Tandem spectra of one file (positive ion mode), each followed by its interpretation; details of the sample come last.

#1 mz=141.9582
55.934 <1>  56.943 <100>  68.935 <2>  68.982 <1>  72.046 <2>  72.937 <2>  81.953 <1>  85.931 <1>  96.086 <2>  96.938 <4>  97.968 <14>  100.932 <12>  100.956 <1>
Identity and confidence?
Likely inorganic or metal-containing ion. (p = 0.80).

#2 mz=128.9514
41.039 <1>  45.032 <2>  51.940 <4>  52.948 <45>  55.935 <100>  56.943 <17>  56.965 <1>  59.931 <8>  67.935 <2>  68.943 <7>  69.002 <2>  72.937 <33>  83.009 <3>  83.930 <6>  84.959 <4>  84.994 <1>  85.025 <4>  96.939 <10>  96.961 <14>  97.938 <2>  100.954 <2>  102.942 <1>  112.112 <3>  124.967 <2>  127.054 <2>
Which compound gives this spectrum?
Likely inorganic or metal-containing ion. (p = 0.80).

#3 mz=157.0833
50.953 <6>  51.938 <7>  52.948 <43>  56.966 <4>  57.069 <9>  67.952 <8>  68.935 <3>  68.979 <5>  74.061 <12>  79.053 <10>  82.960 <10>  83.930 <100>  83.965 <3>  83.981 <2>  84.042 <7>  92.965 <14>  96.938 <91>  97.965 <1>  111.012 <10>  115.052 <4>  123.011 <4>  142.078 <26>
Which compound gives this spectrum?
Likely inorganic or metal-containing ion. (p = 0.80).

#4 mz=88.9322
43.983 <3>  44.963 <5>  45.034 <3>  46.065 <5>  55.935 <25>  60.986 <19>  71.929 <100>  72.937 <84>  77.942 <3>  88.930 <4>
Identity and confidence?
Likely inorganic or metal-containing ion. (p = 0.80).

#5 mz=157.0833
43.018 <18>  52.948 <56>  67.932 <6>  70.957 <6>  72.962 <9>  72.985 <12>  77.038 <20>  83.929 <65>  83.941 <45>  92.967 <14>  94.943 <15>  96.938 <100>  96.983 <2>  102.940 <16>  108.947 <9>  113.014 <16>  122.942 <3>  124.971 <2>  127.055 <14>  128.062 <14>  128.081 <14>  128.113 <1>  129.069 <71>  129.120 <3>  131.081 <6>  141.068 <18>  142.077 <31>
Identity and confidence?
By mass alone: 128.081 C5H10N3O+. No confident formula. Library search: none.

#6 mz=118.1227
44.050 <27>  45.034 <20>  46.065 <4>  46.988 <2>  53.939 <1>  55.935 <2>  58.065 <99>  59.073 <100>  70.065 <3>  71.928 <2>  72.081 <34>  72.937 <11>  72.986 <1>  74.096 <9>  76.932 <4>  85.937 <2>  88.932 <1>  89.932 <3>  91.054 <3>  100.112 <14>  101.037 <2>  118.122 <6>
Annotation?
[M+H]+ of C6H15NO, probably N,N-Diethylethanolamine, CCN(CC)CCO. Likely class: Organonitrogen compounds. (p = 0.80).
Assigned peaks: m/z 44.050 C2H6N+ (C4H10O lost); m/z 45.034 C2H5O+ (C4H11N lost); m/z 58.065 C3H8N+ (C3H8O lost); m/z 72.081 C4H10N+ (C2H6O lost); m/z 74.096 C4H12N+ (C2H4O lost); m/z 100.112 C6H14N+ (H2O lost); m/z 118.122 C6H16NO+ precursor
Chance of each structure for C6H15NO [M+H]+: 0.80 N,N-Diethylethanolamine, CCN(CC)CCO; 0.20 other

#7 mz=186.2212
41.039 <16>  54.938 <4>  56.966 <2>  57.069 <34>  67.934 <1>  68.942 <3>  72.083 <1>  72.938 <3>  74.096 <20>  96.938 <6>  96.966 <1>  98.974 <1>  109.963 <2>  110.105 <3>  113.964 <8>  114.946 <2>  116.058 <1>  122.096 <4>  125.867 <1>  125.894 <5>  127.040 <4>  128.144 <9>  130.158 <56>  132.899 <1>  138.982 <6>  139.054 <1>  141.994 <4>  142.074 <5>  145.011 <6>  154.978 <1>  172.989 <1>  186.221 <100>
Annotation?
Tentative composition C12H28N+. This spectrum alone may not be enough to confirm it. (p = 0.84).
Assigned peaks: m/z 41.039 C3H5+; m/z 57.069 C4H9+; m/z 74.096 C4H12N+; m/z 128.144 C8H18N+ (C4H10 lost); m/z 130.158 C8H20N+ (C4H8 lost); m/z 186.221 C12H28N+ precursor

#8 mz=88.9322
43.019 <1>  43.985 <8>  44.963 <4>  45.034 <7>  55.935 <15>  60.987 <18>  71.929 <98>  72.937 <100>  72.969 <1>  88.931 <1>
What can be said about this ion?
Likely inorganic or metal-containing ion. (p = 0.80).

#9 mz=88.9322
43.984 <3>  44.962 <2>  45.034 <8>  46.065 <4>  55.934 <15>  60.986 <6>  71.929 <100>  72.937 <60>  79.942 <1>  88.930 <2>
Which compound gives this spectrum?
Likely inorganic or metal-containing ion. (p = 0.80).

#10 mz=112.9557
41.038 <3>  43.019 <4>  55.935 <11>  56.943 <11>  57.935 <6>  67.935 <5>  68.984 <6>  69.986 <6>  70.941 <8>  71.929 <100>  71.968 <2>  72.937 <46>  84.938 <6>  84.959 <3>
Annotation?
Likely inorganic or metal-containing ion. (p = 0.80).

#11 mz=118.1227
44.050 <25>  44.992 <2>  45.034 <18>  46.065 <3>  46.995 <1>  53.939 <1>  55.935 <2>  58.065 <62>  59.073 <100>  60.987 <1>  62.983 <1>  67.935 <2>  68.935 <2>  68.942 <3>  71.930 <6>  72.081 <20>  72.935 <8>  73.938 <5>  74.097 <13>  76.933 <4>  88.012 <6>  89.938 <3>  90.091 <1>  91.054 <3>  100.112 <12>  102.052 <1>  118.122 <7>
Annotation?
[M+H]+ of C6H15NO, probably N,N-Diethylethanolamine, CCN(CC)CCO. (p = 0.79).
Assigned peaks: m/z 44.050 C2H6N+ (C4H10O lost); m/z 45.034 C2H5O+ (C4H11N lost); m/z 58.065 C3H8N+ (C3H8O lost); m/z 72.081 C4H10N+ (C2H6O lost); m/z 74.097 C4H12N+ (C2H4O lost); m/z 100.112 C6H14N+ (H2O lost); m/z 118.122 C6H16NO+ precursor
Chance of each structure for C6H15NO [M+H]+: 0.79 N,N-Diethylethanolamine, CCN(CC)CCO; 0.21 other

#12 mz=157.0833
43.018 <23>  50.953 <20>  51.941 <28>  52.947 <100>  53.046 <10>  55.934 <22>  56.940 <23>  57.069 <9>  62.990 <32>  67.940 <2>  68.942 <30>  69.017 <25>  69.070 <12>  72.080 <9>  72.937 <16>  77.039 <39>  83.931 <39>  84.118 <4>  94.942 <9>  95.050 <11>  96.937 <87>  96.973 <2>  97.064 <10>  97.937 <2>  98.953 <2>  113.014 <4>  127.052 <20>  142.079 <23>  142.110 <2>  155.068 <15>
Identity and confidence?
No confident formula. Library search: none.

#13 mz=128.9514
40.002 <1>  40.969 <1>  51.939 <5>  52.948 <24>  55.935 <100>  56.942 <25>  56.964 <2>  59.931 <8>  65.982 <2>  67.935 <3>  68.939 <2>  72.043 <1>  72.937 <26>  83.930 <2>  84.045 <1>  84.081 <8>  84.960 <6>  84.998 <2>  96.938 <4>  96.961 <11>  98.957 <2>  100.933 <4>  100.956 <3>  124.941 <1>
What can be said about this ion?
Likely inorganic or metal-containing ion. (p = 0.80).

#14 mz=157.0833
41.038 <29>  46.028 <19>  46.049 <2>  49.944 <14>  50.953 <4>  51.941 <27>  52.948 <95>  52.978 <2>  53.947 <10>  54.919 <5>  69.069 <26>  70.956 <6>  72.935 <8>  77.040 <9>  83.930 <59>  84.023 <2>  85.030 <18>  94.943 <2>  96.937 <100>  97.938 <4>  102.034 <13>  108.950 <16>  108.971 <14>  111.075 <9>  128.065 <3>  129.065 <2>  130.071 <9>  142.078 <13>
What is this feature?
No confident formula. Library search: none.

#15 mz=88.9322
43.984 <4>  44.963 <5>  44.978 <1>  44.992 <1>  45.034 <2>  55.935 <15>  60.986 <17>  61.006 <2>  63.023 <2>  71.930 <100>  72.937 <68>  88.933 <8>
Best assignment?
Likely inorganic or metal-containing ion. (p = 0.80).

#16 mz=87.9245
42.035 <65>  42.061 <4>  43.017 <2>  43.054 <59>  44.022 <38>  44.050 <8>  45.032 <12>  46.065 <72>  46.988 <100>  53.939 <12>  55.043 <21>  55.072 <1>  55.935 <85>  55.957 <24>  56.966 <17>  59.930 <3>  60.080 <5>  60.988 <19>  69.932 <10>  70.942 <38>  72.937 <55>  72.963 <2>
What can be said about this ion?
No confident formula. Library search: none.

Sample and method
Species: Homo sapiens
MS platform: 6545 Q-TOF LC/MS
Dataset: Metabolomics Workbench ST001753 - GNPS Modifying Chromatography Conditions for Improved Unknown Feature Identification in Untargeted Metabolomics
Tags: GNPS
Repository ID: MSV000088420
